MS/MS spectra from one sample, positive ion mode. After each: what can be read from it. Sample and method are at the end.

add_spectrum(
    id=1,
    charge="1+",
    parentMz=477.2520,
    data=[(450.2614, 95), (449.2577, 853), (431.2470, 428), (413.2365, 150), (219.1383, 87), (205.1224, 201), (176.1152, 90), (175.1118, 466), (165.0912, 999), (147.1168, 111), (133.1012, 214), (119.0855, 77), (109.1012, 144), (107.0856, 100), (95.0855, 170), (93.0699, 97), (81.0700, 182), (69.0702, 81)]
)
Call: Mass differences fit CO to 449.2577, CH2O2 to 431.2470, CH2O2 + H2O to 413.2365. Small ions: 147.1168 C11H15+, 119.0855 C9H11+, 109.1012 C8H13+, 107.0856 C8H11+, 95.0855 C7H11+, 93.0699 C7H9+, 81.0700 C6H9+, 69.0702 C5H9+. Formula candidates: C32H33N2O2+ (93% of fragment height). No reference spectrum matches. Retention time: 337 s.

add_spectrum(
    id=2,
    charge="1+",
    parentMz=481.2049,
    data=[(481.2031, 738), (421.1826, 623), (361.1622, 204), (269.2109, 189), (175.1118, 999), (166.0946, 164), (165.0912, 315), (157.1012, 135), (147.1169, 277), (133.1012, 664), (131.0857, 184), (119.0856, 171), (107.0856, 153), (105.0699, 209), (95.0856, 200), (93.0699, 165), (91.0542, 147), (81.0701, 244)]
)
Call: C22H34NaO10+; most likely C22H34O10 as [M+Na]+. No structure assigned. (p = 0.76). Retention time: 338 s.
Peaks:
81.0701 C6H9+
91.0542 C7H7+
93.0699 C7H9+
95.0856 C7H11+
105.0699 C8H9+
107.0856 C8H11+
119.0856 C9H11+
131.0857 C10H11+
147.1169 C11H15+
157.1012 C12H13+
165.0912 C10H13O2+
175.1118 C12H15O+
269.2109 C16H29O3+
361.1622 C18H26NaO6+ (loss of C4H8O4)
421.1826 C20H30NaO8+ (loss of C2H4O2)
481.2031 precursor

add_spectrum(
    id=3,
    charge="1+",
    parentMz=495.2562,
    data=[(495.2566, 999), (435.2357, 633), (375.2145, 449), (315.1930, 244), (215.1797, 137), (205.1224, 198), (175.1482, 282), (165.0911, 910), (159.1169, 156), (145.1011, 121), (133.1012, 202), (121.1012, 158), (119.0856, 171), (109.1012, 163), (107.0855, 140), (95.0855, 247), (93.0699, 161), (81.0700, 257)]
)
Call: C24H40NaO9+; most likely C24H40O9 as [M+Na]+. No structure assigned. A better scan would help confirm this. (p = 0.75). Retention time: 338 s.
Peaks:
81.0700 C6H9+
93.0699 C7H9+
95.0855 C7H11+
107.0855 C8H11+
109.1012 C8H13+
119.0856 C9H11+
121.1012 C9H13+
145.1011 C11H13+
159.1169 C12H15+
165.0911 C10H13O2+
175.1482 C13H19+
205.1224 C13H17O2+
215.1797 C16H23+
315.1930 C18H28NaO3+ (loss of C6H12O6)
375.2145 C20H32NaO5+ (loss of C4H8O4)
435.2357 C22H36NaO7+ (loss of C2H4O2)
495.2566 precursor

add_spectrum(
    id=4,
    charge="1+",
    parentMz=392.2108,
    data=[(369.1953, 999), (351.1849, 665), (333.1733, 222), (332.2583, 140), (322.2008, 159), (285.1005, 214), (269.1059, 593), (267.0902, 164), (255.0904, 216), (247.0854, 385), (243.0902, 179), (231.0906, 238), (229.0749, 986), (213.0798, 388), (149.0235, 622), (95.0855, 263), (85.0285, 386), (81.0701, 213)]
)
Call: Likely iron adduct ion: FeC18H37N2O2Na+. (p = 0.63). Retention time: 339 s.

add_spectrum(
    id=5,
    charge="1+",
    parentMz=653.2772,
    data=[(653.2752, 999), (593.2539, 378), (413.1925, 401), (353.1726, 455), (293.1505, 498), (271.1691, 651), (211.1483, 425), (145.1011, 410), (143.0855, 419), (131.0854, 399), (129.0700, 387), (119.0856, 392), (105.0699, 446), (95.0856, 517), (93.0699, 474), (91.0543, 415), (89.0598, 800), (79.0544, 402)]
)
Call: Small ions: 145.1011 C11H13+, 143.0855 C11H11+, 131.0854 C10H11+, 129.0700 C10H9+, 119.0856 C9H11+, 105.0699 C8H9+, 95.0856 C7H11+, 93.0699 C7H9+, 91.0543 C7H7+, 89.0598 C4H9O2+, 79.0544 C6H7+. Formula candidates: C25H50O17P+ (100% of fragment height); C30H46NaO14+ (100% of fragment height). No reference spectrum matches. Retention time: 339 s.

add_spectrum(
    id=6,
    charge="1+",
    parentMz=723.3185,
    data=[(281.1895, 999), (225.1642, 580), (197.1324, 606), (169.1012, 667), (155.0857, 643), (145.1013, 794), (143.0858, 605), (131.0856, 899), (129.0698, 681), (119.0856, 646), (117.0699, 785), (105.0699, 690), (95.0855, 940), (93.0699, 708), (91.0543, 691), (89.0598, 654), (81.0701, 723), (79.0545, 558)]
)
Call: Small ions: 169.1012 C13H13+, 155.0857 C12H11+, 145.1013 C11H13+, 143.0858 C11H11+, 131.0856 C10H11+, 129.0698 C10H9+, 119.0856 C9H11+, 117.0699 C9H9+, 105.0699 C8H9+, 95.0855 C7H11+, 93.0699 C7H9+, 91.0543 C7H7+, 89.0598 C4H9O2+, 81.0701 C6H9+, 79.0545 C6H7+. Formula candidates: C31H51N2O17+ (100% of fragment height); C36H51O15+ (100% of fragment height); C34H52NaO15+ (100% of fragment height). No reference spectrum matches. Retention time: 340 s.

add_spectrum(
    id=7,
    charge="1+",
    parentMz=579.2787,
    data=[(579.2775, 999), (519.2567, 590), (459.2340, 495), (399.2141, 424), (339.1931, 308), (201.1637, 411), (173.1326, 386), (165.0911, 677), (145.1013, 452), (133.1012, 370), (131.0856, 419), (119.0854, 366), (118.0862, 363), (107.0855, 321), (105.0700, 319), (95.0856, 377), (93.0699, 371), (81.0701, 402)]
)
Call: Best ion formula, uncertain: C28H44NaO11+. (p = 0.59). Retention time: 340 s.
Peaks:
81.0701 C6H9+
93.0699 C7H9+
95.0856 C7H11+
105.0700 C8H9+
107.0855 C8H11+
119.0854 C9H11+
131.0856 C10H11+
145.1013 C11H13+
165.0911 C10H13O2+
173.1326 C13H17+
201.1637 C15H21+
339.1931 C20H28NaO3+
399.2141 C22H32NaO5+ (loss of C6H12O6)
459.2340 C24H36NaO7+ (loss of C4H8O4)
519.2567 C26H40NaO9+ (loss of C2H4O2)
579.2775 precursor

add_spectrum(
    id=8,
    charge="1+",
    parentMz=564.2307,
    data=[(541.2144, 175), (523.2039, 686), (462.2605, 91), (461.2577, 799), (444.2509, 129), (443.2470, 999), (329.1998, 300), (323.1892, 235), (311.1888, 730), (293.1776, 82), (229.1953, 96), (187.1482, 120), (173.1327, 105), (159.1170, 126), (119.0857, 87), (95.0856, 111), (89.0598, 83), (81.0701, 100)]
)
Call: Small ions: 173.1327 C13H17+, 159.1170 C12H15+, 119.0857 C9H11+, 95.0856 C7H11+, 89.0598 C4H9O2+, 81.0701 C6H9+. No formula scored well. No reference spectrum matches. Retention time: 340 s.

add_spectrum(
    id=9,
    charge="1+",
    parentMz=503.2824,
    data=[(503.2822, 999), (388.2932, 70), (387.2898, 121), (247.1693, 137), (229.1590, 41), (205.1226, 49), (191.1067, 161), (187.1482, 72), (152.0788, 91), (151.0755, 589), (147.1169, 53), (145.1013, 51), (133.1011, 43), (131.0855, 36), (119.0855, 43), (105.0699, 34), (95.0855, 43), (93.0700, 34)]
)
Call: Best ion formula, uncertain: C23H44NaO10+. Another ion of the same compound would help confirm this. (p = 0.71). Retention time: 341 s.
Peaks:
93.0700 C7H9+
95.0855 C7H11+
105.0699 C8H9+
119.0855 C9H11+
131.0855 C10H11+
145.1013 C11H13+
147.1169 C11H15+
151.0755 C9H11O2+
187.1482 C14H19+
191.1067 C12H15O2+
205.1226 C13H17O2+
229.1590 C16H21O+
247.1693 C16H23O2+
503.2822 precursor

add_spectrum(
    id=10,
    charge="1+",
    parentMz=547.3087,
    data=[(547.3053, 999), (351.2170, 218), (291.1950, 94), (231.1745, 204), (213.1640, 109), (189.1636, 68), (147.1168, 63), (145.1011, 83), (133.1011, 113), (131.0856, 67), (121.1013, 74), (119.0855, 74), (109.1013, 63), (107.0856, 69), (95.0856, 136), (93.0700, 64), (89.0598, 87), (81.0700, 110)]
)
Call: Small ions: 147.1168 C11H15+, 145.1011 C11H13+, 131.0856 C10H11+, 121.1013 C9H13+, 119.0855 C9H11+, 109.1013 C8H13+, 107.0856 C8H11+, 95.0856 C7H11+, 93.0700 C7H9+, 89.0598 C4H9O2+, 81.0700 C6H9+. No formula scored well. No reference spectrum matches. Retention time: 341 s.

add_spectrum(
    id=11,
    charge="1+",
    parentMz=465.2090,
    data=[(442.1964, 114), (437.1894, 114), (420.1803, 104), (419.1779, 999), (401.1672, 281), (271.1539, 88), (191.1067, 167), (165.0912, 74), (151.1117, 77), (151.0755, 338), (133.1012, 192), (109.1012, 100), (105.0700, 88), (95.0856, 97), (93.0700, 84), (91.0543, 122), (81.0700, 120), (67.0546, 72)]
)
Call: Small ions: 151.1117 C10H15O+, 109.1012 C8H13+, 105.0700 C8H9+, 95.0856 C7H11+, 93.0700 C7H9+, 91.0543 C7H7+, 81.0700 C6H9+, 67.0546 C5H7+. No formula scored well. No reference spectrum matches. Retention time: 342 s.

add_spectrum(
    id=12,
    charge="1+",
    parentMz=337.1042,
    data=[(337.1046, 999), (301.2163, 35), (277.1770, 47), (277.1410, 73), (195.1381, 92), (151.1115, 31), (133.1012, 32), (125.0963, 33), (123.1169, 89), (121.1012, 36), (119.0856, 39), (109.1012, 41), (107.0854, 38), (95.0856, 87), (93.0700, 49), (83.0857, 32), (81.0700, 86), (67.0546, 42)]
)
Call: The ion is C18H18NaO5+. Another ion of the same compound would help confirm this. (p = 0.94). Retention time: 342 s.
Peaks:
67.0546 C5H7+
81.0700 C6H9+
83.0857 C6H11+
93.0700 C7H9+
95.0856 C7H11+
107.0854 C8H11+
109.1012 C8H13+
119.0856 C9H11+
121.1012 C9H13+
125.0963 C8H13O+
151.1115 C10H15O+ (loss of C8H3NaO4)
337.1046 precursor

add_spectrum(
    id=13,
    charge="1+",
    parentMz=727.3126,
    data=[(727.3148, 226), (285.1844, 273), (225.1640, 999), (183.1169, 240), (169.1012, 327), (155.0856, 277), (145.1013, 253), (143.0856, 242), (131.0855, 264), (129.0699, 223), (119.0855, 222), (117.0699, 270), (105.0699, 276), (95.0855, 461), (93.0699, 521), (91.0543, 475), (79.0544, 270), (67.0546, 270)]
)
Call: Formula candidates: C30H51N2O18+ (100% of fragment height); C42H47O11+ (100% of fragment height). Under C30H51N2O18+: fragment formulas: 285.1844 C19H25O2+, 225.1640 C17H21+, 183.1169 C14H15+, 169.1012 C13H13+, 155.0856 C12H11+, 145.1013 C11H13+, 143.0856 C11H11+, 131.0855 C10H11+, 129.0699 C10H9+, 119.0855 C9H11+, 117.0699 C9H9+, 105.0699 C8H9+, 95.0855 C7H11+, 93.0699 C7H9+, 91.0543 C7H7+, 79.0544 C6H7+, 67.0546 C5H7+. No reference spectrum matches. Retention time: 343 s.

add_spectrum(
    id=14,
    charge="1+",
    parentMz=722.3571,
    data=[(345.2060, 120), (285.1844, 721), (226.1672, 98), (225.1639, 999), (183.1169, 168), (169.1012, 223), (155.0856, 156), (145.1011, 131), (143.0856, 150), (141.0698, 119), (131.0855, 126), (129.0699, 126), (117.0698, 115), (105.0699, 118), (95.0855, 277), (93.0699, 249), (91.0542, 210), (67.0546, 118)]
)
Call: Formula candidates: C33H56NO16+ (96% of fragment height). If right, neutral C33H52O16, [M+NH4]+. Under C33H56NO16+: assigned ions: 345.2060 C21H29O4+, 285.1844 C19H25O2+, 225.1639 C17H21+, 183.1169 C14H15+, 169.1012 C13H13+, 155.0856 C12H11+, 145.1011 C11H13+, 143.0856 C11H11+, 141.0698 C11H9+, 131.0855 C10H11+, 129.0699 C10H9+, 117.0698 C9H9+, 105.0699 C8H9+, 95.0855 C7H11+, 93.0699 C7H9+, 91.0542 C7H7+, 67.0546 C5H7+. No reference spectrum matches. Retention time: 344 s.

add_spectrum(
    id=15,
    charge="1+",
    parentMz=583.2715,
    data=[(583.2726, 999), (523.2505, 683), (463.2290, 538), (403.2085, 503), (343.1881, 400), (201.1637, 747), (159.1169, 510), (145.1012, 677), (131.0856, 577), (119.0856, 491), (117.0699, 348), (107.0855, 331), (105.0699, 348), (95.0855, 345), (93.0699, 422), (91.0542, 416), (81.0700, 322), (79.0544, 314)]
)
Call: C27H44NaO12+; most likely C27H44O12 as [M+Na]+. No structure assigned. Another ion of the same compound would help confirm this. (p = 0.84). Retention time: 345 s.
Peaks:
79.0544 C6H7+
81.0700 C6H9+
91.0542 C7H7+
93.0699 C7H9+
95.0855 C7H11+
105.0699 C8H9+
107.0855 C8H11+
117.0699 C9H9+
119.0856 C9H11+
131.0856 C10H11+
145.1012 C11H13+
159.1169 C12H15+
201.1637 C15H21+
343.1881 C19H28NaO4+
403.2085 C21H32NaO6+ (loss of C6H12O6)
463.2290 C23H36NaO8+ (loss of C4H8O4)
523.2505 C25H40NaO10+ (loss of C2H4O2)
583.2726 precursor

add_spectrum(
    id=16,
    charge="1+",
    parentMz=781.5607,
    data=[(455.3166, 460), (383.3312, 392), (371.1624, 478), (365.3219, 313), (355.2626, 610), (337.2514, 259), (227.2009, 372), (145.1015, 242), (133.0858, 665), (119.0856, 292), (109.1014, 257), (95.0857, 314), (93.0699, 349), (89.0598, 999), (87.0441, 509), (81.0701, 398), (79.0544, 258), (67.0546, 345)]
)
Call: Small ions: 145.1015 C11H13+, 119.0856 C9H11+, 109.1014 C8H13+, 95.0857 C7H11+, 93.0699 C7H9+, 89.0598 C4H9O2+, 87.0441 C4H7O2+, 81.0701 C6H9+, 79.0544 C6H7+, 67.0546 C5H7+. No formula scored well. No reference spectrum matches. Retention time: 346 s.

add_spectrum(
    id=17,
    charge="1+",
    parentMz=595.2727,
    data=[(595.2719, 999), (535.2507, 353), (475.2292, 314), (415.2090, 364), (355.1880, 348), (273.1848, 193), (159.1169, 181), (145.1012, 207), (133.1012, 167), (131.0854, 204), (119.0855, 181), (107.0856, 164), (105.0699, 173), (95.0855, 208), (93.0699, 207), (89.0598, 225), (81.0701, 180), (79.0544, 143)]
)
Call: Best ion formula, uncertain: C28H44NaO12+. Another ion of the same compound would help confirm this. (p = 0.64). Retention time: 347 s.
Peaks:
79.0544 C6H7+
81.0701 C6H9+
89.0598 C4H9O2+
93.0699 C7H9+
95.0855 C7H11+
105.0699 C8H9+
107.0856 C8H11+
119.0855 C9H11+
131.0854 C10H11+
145.1012 C11H13+
159.1169 C12H15+
273.1848 C18H25O2+
355.1880 C20H28NaO4+
415.2090 C22H32NaO6+ (loss of C6H12O6)
475.2292 C24H36NaO8+ (loss of C4H8O4)
535.2507 C26H40NaO10+ (loss of C2H4O2)
595.2719 precursor

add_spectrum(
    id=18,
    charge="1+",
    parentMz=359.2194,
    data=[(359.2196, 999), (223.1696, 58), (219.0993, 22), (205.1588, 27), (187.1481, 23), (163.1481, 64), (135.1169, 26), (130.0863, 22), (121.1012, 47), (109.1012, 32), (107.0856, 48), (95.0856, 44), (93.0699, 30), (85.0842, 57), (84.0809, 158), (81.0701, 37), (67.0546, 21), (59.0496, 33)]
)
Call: Small ions: 163.1481 C12H19+, 135.1169 C10H15+, 130.0863 C6H12NO2+, 121.1012 C9H13+, 109.1012 C8H13+, 107.0856 C8H11+, 95.0856 C7H11+, 93.0699 C7H9+, 84.0809 C5H10N+, 81.0701 C6H9+, 67.0546 C5H7+, 59.0496 C3H7O+. No formula scored well. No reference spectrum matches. Retention time: 348 s.

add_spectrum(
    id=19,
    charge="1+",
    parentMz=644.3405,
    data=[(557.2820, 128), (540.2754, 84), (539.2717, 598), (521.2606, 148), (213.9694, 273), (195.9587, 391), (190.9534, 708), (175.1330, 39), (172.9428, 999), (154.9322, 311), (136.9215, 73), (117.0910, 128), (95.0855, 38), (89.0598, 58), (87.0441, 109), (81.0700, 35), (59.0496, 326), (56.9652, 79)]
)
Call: Small ions: 117.0910 C6H13O2+, 89.0598 C4H9O2+, 87.0441 C4H7O2+, 59.0496 C3H7O+. No formula scored well. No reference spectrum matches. Retention time: 348 s.

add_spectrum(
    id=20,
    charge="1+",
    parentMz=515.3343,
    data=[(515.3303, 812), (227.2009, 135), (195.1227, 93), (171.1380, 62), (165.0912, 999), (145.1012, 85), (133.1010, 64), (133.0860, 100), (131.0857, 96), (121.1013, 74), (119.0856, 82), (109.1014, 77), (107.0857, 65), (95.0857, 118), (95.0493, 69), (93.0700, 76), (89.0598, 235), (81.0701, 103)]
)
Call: Small ions: 145.1012 C11H13+, 131.0857 C10H11+, 121.1013 C9H13+, 119.0856 C9H11+, 109.1014 C8H13+, 107.0857 C8H11+, 95.0857 C7H11+, 95.0493 C6H7O+, 93.0700 C7H9+, 89.0598 C4H9O2+, 81.0701 C6H9+. Formula candidates: C31H47O6+ (100% of fragment height). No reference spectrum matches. Retention time: 349 s.

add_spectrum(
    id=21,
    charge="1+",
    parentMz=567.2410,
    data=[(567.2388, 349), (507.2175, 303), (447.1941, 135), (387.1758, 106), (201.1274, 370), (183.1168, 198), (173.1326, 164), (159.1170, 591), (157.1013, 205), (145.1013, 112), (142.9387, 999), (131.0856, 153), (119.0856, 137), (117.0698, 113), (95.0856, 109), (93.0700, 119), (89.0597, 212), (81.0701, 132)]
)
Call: Small ions: 173.1326 C13H17+, 159.1170 C12H15+, 157.1013 C12H13+, 145.1013 C11H13+, 131.0856 C10H11+, 119.0856 C9H11+, 117.0698 C9H9+, 95.0856 C7H11+, 93.0700 C7H9+, 89.0597 C4H9O2+, 81.0701 C6H9+. No formula scored well. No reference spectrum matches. Retention time: 349 s.

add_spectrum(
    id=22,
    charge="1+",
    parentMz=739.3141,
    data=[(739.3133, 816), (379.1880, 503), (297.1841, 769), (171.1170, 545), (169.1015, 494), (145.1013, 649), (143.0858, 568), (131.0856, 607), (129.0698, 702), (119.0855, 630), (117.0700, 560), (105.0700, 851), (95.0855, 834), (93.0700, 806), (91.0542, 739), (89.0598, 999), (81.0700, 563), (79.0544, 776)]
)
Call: Small ions: 171.1170 C13H15+, 169.1015 C13H13+, 145.1013 C11H13+, 143.0858 C11H11+, 131.0856 C10H11+, 129.0698 C10H9+, 119.0855 C9H11+, 117.0700 C9H9+, 105.0700 C8H9+, 95.0855 C7H11+, 93.0700 C7H9+, 91.0542 C7H7+, 89.0598 C4H9O2+, 81.0700 C6H9+, 79.0544 C6H7+. Formula candidates: C29H56O19P+ (100% of fragment height); C31H51N2O18+ (100% of fragment height); C34H52NaO16+ (100% of fragment height). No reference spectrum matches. Retention time: 349 s.

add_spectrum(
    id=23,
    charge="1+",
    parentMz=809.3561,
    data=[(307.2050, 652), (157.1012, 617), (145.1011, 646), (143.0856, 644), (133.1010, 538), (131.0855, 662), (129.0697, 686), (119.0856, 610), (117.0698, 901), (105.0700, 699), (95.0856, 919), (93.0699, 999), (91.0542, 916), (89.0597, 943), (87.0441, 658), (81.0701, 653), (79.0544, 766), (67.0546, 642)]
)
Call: Small ions: 157.1012 C12H13+, 145.1011 C11H13+, 143.0856 C11H11+, 131.0855 C10H11+, 129.0697 C10H9+, 119.0856 C9H11+, 117.0698 C9H9+, 105.0700 C8H9+, 95.0856 C7H11+, 93.0699 C7H9+, 91.0542 C7H7+, 89.0597 C4H9O2+, 87.0441 C4H7O2+, 81.0701 C6H9+, 79.0544 C6H7+, 67.0546 C5H7+. No formula scored well. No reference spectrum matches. Retention time: 350 s.

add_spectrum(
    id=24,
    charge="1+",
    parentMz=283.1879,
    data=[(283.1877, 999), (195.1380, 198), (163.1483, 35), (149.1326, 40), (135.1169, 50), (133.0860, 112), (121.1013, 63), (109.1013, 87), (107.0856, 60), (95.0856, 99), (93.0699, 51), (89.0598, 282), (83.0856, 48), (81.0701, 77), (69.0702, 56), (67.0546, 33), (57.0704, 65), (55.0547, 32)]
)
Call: C14H28NaO4+; most likely C14H28O4 as [M+Na]+. No structure assigned. (p = 0.88). Retention time: 351 s.
Peaks:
55.0547 C4H7+
57.0704 C4H9+
67.0546 C5H7+
69.0702 C5H9+
81.0701 C6H9+
83.0856 C6H11+
93.0699 C7H9+ (loss of C7H19NaO4)
95.0856 C7H11+ (loss of C7H17NaO4)
107.0856 C8H11+ (loss of C6H17NaO4)
109.1013 C8H13+ (loss of C6H15NaO4)
121.1013 C9H13+ (loss of C5H15NaO4)
135.1169 C10H15+ (loss of C4H13NaO4)
149.1326 C11H17+ (loss of C3H11NaO4)
163.1483 C12H19+ (loss of C2H9NaO4)
195.1380 C12H19O2+ (loss of C2H9NaO2)
283.1877 precursor

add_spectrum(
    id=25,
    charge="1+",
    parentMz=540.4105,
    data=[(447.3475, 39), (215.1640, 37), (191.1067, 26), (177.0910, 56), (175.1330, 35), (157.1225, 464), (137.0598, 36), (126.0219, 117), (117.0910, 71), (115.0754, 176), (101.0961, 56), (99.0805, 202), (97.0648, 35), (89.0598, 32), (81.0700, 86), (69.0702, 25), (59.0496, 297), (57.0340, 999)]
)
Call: C27H58NO9+; most likely C27H54O9 as [M+NH4]+. No structure assigned. Likely class: Organooxygen compounds. (p = 0.88). Retention time: 351 s.
Peaks:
57.0340 C3H5O+
59.0496 C3H7O+
81.0700 C6H9+
99.0805 C6H11O+
101.0961 C6H13O+
115.0754 C6H11O2+
117.0910 C6H13O2+
157.1225 C9H17O2+
177.0910 C11H13O2+
Ranked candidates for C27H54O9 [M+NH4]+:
C=CCOCC(C)OCC(C)OCC(C)OCC(C)OCC(C)OCC(C)OCC(C)OCC(C)O (in silico), p=0.19
C=CCOC(C)COC(C)COC(C)COC(C)COC(C)COC(C)COC(C)COC(C)CO (in silico), p=0.03
none of these, p=0.78

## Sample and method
Species: Homo sapiens
Acquired on: Q Exactive
Study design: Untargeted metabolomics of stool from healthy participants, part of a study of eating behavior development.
Method: C18 RP-UHPLC, Q Exactive, positive mode
Material: stool
Extract: ethanol-water (9:1)
Clinical group: healthy
Dataset: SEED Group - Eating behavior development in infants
